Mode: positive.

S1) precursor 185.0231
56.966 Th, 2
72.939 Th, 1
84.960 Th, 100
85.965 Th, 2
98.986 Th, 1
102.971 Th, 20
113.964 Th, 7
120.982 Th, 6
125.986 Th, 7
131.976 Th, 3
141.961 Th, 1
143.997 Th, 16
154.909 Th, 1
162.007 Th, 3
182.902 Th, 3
Reads as calcium adduct ion (CaC6H8N3Na+). Retention 0.7 min.

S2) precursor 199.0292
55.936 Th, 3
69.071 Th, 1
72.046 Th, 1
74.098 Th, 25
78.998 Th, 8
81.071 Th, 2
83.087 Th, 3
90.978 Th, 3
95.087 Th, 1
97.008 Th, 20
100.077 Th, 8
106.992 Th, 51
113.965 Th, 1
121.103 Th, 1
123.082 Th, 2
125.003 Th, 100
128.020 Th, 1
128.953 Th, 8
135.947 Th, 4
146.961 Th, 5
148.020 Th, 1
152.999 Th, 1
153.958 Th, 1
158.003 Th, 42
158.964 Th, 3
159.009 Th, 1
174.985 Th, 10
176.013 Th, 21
No annotation. Retention 0.7 min.

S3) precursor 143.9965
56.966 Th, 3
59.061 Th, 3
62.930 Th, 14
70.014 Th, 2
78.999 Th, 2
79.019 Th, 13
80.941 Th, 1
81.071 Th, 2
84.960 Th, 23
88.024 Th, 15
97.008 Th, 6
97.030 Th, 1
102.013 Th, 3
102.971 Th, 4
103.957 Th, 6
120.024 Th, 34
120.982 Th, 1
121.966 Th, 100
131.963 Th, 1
Reads as inorganic or metal-containing ion. This scan alone may not settle the call. Retention 0.7 min.

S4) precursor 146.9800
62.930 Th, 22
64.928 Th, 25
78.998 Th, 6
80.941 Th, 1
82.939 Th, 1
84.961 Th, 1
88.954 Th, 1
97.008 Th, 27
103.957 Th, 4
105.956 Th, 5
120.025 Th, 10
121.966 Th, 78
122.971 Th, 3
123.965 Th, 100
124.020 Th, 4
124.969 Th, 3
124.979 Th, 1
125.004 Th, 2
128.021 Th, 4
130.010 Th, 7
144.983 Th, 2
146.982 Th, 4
Reads as inorganic or metal-containing ion. This scan alone may not settle the call. Retention 0.7 min.

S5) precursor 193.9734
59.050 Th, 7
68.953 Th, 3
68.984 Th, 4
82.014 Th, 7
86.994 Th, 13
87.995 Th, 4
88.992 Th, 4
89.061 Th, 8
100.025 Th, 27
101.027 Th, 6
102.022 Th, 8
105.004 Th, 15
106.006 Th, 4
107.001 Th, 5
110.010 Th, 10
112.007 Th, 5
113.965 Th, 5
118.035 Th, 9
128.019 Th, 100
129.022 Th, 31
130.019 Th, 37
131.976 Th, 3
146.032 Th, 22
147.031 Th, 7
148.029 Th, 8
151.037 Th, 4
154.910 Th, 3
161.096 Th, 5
No annotation. Retention 0.7 min.

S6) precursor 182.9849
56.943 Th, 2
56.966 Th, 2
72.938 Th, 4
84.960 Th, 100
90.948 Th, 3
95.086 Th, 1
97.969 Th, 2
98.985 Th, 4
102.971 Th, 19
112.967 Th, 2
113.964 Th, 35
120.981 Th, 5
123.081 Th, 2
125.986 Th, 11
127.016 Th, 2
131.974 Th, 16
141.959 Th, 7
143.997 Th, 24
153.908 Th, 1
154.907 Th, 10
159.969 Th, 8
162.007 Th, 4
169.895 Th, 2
Reads as inorganic or metal-containing ion. Retention 0.7 min.

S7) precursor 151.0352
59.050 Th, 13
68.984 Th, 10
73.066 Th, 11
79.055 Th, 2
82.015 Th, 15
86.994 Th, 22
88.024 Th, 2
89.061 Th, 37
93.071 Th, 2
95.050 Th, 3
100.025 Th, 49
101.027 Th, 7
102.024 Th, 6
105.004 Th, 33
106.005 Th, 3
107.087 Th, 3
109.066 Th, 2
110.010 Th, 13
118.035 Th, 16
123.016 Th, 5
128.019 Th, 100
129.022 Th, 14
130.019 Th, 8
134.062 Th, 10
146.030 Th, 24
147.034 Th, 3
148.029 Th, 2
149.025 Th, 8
Reads as magnesium adduct ion (MgC5H7N2O2+). Retention 0.7 min.

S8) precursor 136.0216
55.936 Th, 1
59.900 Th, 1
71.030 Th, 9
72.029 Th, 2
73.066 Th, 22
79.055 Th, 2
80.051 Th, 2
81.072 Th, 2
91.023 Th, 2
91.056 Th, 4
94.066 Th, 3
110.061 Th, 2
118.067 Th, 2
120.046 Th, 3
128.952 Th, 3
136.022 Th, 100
Ion formula probably C7H6NS+. The call may need more than this one scan. Retention 0.6 min.

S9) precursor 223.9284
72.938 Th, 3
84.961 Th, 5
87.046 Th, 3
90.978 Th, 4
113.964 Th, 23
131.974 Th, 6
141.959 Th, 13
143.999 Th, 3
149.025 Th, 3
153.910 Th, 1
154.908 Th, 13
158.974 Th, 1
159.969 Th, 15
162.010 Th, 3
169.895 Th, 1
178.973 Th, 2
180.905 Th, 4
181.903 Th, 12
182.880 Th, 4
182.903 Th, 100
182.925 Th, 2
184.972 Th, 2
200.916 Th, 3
Reads as inorganic or metal-containing ion. Retention 0.7 min.

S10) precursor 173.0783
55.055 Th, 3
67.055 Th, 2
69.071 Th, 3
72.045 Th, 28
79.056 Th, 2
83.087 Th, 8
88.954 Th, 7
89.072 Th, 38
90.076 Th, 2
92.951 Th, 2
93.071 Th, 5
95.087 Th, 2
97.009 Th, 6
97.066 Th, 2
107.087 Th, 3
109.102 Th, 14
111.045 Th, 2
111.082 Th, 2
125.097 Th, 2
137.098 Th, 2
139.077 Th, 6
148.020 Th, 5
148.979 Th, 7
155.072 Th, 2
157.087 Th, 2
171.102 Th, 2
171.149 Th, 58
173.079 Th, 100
Ion formula probably C6H14NaO4+. The call may need more than this one scan. Some main peaks are unassigned, so the spectrum may be mixed. Retention 0.7 min.

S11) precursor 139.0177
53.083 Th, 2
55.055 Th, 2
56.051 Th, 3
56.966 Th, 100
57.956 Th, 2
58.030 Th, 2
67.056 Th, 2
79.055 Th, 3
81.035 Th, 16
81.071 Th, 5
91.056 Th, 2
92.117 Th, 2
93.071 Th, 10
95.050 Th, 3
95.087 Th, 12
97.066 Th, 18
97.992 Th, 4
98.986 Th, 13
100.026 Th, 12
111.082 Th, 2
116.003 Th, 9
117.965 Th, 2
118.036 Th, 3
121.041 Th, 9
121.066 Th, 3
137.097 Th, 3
Reads as calcium adduct ion (CaC4H7N2O+). Retention 0.7 min.

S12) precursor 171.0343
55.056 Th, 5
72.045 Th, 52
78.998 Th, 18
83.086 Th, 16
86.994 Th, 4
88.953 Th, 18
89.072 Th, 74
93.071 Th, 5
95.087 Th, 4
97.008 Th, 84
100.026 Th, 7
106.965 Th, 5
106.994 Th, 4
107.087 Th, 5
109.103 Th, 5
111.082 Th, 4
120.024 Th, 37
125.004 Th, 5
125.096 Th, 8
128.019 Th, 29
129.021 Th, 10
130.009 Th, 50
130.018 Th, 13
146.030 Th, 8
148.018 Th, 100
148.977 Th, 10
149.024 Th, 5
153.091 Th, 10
By mass alone: 55.056 C4H7+. Retention 0.7 min.

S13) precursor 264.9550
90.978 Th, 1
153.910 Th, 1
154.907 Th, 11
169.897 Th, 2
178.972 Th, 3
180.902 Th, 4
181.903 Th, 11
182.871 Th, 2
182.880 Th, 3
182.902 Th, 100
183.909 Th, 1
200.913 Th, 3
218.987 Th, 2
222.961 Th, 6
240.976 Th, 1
Reads as inorganic or metal-containing ion. Retention 0.7 min.

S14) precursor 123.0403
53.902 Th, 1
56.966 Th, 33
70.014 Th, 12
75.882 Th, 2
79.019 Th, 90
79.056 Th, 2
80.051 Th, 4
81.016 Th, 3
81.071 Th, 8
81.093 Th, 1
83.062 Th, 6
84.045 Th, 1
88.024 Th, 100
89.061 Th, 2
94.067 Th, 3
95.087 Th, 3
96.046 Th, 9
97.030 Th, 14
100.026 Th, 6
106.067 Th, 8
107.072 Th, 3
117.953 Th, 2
No confident match or formula. Retention 0.7 min.

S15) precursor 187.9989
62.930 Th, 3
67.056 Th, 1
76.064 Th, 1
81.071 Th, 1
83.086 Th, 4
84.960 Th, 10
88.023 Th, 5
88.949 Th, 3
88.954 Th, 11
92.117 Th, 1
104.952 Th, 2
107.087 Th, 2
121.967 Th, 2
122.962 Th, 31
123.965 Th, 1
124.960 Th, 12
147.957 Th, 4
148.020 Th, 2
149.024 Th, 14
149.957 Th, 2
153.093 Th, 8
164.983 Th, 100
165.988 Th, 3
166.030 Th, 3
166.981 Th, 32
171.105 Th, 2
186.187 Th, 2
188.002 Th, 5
Reads as inorganic or metal-containing ion. Retention 0.7 min.

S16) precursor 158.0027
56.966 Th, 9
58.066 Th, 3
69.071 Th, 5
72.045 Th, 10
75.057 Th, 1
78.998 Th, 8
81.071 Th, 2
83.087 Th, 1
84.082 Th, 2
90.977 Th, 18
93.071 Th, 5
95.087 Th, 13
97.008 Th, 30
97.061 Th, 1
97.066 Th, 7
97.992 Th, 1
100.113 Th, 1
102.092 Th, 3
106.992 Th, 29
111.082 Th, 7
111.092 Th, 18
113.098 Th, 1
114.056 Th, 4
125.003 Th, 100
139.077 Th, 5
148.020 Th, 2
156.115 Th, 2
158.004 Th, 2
Not annotated. Retention 0.7 min.

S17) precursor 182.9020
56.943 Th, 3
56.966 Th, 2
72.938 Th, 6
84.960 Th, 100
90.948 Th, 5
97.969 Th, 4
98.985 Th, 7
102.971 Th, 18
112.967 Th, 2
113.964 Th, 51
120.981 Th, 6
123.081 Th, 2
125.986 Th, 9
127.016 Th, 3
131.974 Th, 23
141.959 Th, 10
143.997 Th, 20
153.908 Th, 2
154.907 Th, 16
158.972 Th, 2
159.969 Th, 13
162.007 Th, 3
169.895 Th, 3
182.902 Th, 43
Reads as inorganic or metal-containing ion. Retention 0.7 min.

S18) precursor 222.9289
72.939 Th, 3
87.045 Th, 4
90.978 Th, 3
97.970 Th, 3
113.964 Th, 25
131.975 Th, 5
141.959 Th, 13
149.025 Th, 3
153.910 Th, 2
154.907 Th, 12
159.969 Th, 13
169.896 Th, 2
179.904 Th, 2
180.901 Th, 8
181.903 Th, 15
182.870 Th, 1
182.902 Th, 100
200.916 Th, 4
Reads as inorganic or metal-containing ion. Retention 0.7 min.

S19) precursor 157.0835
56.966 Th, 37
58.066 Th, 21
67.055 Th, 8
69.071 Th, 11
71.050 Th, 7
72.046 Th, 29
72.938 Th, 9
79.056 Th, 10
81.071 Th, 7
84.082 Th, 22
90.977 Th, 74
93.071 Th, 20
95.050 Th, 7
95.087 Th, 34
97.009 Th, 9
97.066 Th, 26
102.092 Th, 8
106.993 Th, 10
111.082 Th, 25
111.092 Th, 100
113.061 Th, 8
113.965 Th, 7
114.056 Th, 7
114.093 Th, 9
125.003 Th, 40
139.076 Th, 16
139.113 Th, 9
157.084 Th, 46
By mass alone: 111.092 C6H11N2+. Retention 0.6 min.

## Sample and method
Study organism: Law enforcement seizures, Powder
Material: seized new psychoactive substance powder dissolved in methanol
Extract: methanol
Study: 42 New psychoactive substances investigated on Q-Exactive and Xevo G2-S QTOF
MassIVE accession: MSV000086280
